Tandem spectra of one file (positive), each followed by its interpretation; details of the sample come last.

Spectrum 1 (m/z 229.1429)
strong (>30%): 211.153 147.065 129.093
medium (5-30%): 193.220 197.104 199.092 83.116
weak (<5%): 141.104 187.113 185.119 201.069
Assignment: Ion formula probably C12H21O4+. This scan alone may not settle the call. Some main peaks are unassigned, so the spectrum may be mixed. RT 14.5 min.

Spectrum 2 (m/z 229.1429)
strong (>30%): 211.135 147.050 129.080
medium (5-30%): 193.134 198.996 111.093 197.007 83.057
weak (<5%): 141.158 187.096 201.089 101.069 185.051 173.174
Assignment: Ion formula probably C12H21O4+. Some main peaks are unassigned, so the spectrum may be mixed. RT 14.4 min.

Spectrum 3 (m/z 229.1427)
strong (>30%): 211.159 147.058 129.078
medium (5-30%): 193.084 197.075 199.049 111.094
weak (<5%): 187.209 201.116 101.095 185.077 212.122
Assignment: Ion formula probably C12H21O4+. This scan alone may not settle the call. Some main peaks are unassigned, so the spectrum may be mixed. RT 14.5 min.

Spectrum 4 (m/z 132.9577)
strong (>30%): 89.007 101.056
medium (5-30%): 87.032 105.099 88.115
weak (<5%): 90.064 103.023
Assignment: Reads as inorganic or metal-containing ion. This scan alone may not settle the call. RT 14.6 min.

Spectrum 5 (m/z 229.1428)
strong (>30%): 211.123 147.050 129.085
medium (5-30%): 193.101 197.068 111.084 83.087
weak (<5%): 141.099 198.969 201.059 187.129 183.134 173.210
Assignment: Ion formula probably C12H21O4+. This scan alone may not settle the call. Some main peaks are unassigned, so the spectrum may be mixed. RT 14.5 min.

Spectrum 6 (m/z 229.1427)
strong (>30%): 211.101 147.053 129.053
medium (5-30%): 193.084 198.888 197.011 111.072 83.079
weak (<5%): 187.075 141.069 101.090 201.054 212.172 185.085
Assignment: The ion is C12H21O4+. This scan alone may not settle the call. Some main peaks are unassigned, so the spectrum may be mixed. RT 14.5 min.

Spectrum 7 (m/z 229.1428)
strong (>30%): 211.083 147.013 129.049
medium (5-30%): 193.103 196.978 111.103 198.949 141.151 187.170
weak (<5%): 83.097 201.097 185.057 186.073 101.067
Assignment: Ion formula probably C12H21O4+. This scan alone may not settle the call. Some main peaks are unassigned, so the spectrum may be mixed. RT 14.4 min.

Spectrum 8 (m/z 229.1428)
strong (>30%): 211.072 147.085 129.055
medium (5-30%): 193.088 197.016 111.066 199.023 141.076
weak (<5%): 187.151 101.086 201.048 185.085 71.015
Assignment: Ion formula probably C12H21O4+. This scan alone may not settle the call. Some main peaks are unassigned, so the spectrum may be mixed. RT 14.5 min.

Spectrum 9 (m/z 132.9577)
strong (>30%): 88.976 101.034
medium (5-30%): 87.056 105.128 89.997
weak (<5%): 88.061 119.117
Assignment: Reads as inorganic or metal-containing ion. This scan alone may not settle the call. RT 14.5 min.

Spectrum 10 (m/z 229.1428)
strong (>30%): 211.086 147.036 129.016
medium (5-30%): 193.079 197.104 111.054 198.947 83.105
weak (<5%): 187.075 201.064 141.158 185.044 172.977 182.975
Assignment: Ion formula probably C12H21O4+. This scan alone may not settle the call. Some main peaks are unassigned, so the spectrum may be mixed. RT 14.5 min.

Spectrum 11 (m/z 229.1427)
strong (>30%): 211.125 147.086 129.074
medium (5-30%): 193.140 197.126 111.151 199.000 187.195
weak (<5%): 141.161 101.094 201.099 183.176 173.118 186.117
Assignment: Ion formula probably C12H21O4+. This scan alone may not settle the call. Some main peaks are unassigned, so the spectrum may be mixed. RT 14.4 min.

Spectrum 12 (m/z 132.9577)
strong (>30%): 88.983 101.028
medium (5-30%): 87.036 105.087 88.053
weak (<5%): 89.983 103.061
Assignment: Reads as inorganic or metal-containing ion. This scan alone may not settle the call. RT 14.4 min.

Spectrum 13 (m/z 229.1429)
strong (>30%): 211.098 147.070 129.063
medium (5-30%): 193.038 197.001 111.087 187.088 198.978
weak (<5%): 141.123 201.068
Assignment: Ion formula probably C12H21O4+. This scan alone may not settle the call. Some main peaks are unassigned, so the spectrum may be mixed. RT 14.4 min.

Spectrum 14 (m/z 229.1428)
strong (>30%): 211.132 [C12H19O3+] 147.089 129.060
medium (5-30%): 193.137 197.002 199.025
weak (<5%): 83.098 187.192 141.121 201.085 185.089
Assignment: Ion formula probably C12H21O4+. This scan alone may not settle the call. RT 14.4 min.

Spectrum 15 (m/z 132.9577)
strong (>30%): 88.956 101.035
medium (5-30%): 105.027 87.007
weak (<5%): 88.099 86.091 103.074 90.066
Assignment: Reads as inorganic or metal-containing ion. This scan alone may not settle the call. RT 14.4 min.

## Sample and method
Organism or sample type: Homo sapiens
Acquired on: LTQ Orbitrap Velos (Thermo Scientific)
Material: maternal plasma
Title: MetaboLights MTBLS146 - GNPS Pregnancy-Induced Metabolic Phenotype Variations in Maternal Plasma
Keywords: Homo sapiens
